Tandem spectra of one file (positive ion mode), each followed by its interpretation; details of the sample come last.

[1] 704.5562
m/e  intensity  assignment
95.086  5  C7H11+
97.101  2
109.101  3
123.117  2
125.000  1
184.073  43  C5H15NO4P+
185.077  4
239.237  3
257.247  6  C16H33O2+
266.284  1
294.315  10  C20H40N+
313.273  100  C19H37O3+
339.289  3
340.293  5
341.304  9  C21H41O3+
364.261  2
392.292  15  C20H43NO4P+
ID: A weak lead: PE O-34:1, C39H78NO7P, [M+H]+. Elutes at 3533 s.

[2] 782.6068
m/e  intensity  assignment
95.086  17  C7H11+
109.101  10  C8H13+
121.101  7  C9H13+
123.117  7  C9H15+
135.117  9  C10H15+
146.982  84
184.073  100  C5H15NO4P+
292.299  9  C20H38N+
294.315  8  C20H40N+
337.274  36  C21H37O3+
390.275  10  C20H41NO4P+
391.320  73  C25H43O3+
392.291  12  C20H43NO4P+
393.336  71  C25H45O3+
419.353  24  C27H47O3+
577.507  16  C36H67NO4+•
599.495  27
723.531  24  C42H76O7P+ (C3H9N lost)
ID: Best ion formula, uncertain: C45H85NO7P+. Elutes at 3645 s.

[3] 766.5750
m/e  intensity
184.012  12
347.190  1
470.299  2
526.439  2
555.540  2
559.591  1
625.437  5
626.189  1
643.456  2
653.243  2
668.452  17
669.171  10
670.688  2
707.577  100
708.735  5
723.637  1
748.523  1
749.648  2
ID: Best ion formula, uncertain: C44H81NO7P+. A better scan would help confirm this. Elutes at 3256 s.

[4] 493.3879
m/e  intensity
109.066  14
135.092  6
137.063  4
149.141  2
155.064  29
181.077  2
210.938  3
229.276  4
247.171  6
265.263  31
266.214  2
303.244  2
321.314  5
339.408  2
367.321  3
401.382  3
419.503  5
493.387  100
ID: Best ion formula, uncertain: C30H53O5+. A better scan would help confirm this. Elutes at 3709 s.

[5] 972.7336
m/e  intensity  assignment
264.202  5
384.447  3
618.668  9
630.658  100  C43H84NO+
631.334  4
632.680  11
648.652  91
649.303  3
792.787  5
810.701  34  C52H92NO5+ (C2H10O8 lost)
954.828  1
ID: Likely formula C54H101NO13 ([M+H]+, ion C54H102NO13+). A better scan would help confirm this. Elutes at 3617 s.

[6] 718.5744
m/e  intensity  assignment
165.972  2
184.001  100  C3H7NO6P+
378.364  3
406.394  2
463.304  2
478.325  2
480.443  3
573.518  5
577.664  8
579.576  4
592.669  2
593.547  6
643.801  2
658.729  2
674.529  2
699.799  4
700.666  9
701.641  2
ID: Best ion formula, uncertain: C40H81NO7P+. Elutes at 3916 s.

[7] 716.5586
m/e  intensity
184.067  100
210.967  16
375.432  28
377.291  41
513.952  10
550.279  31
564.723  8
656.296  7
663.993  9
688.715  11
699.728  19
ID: Best ion formula, uncertain: C40H79NO7P+. Much of the strong signal is not assigned to this ion. Elutes at 3263 s.

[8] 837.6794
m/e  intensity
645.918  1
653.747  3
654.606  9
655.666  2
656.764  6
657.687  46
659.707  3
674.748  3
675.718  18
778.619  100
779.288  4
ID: A weak lead: SM 42:1;O2, C47H95N2O6P, [M+Na]+. Elutes at 3679 s.

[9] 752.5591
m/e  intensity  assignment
184.090  1
310.280  1
327.290  1
364.218  100
365.272  2
389.320  48  C29H41+
390.346  8
486.448  1
594.309  1
611.688  2
654.565  2
655.611  1
717.380  1
734.637  27
735.291  2
ID: A weak lead: PE 38:3, C43H80NO8P, [M+H-H2O]+. Elutes at 3361 s.

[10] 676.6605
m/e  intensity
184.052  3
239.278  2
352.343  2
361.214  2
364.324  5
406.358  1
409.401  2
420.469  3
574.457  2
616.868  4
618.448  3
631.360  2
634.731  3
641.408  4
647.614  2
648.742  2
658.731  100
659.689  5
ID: The ion is C44H86NO3+. A better scan would help confirm this. Elutes at 3876 s.

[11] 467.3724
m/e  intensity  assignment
91.054  2
93.070  2
95.086  21  C7H11+
97.101  5  C7H13+
109.101  100  C8H13+
111.080  2
111.117  2
119.085  7  C9H11+
123.117  7  C9H15+
137.096  7  C9H13O+
137.132  3
155.106  29  C9H15O2+
173.117  8  C9H17O3+
221.226  2
239.237  7  C16H31O+
467.372  46  C28H51O5+ (precursor)
ID: Best ion formula, uncertain: C28H51O5+. Elutes at 3690 s.

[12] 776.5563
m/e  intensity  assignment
184.015  8
185.090  2
292.333  1
359.344  1
364.329  4
387.278  26  C24H37NO3+•
390.312  100  C21H45NO3P+
391.329  2
413.407  2
416.271  3
418.397  4
591.498  1
635.634  2
733.596  2
758.701  22
ID: The ion is C45H79NO7P+. A better scan would help confirm this. Elutes at 3325 s.

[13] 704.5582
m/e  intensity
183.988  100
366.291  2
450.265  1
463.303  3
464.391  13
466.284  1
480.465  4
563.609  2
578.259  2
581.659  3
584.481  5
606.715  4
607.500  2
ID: Best ion formula, uncertain: C39H79NO7P+. A better scan would help confirm this. Elutes at 3244 s.

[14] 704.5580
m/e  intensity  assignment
95.086  5  C7H11+
97.101  1
109.101  3
123.117  2
184.073  41  C5H15NO4P+
185.076  4
239.236  3
257.247  6  C16H33O2+
266.284  1
283.263  2
294.315  9  C20H40N+
313.273  100  C19H37O3+
339.290  1
340.292  2
341.304  10  C21H41O3+
364.262  2
392.292  14  C20H43NO4P+
ID: A weak lead: PE O-34:1, C39H78NO7P, [M+H]+. Elutes at 3592 s.

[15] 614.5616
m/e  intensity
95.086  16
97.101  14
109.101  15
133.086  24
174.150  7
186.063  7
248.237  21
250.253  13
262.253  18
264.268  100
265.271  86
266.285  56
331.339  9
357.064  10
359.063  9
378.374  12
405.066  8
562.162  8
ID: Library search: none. Formula: undetermined. Small ions: 109.101 C8H13+, 97.101 C7H13+, 95.086 C7H11+. Elutes at 3578 s.

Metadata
Source: Homo sapiens
Mass spectrometer: LTQ Orbitrap Velos
Time: 36 h
Extract: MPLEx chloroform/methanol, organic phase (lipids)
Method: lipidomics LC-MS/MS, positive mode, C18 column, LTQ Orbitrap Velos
Strain: Calu-3
Material: cultured lung cells, lipid extract
Treatment: pandemic H1N1 influenza virus (Cal04)
Dataset: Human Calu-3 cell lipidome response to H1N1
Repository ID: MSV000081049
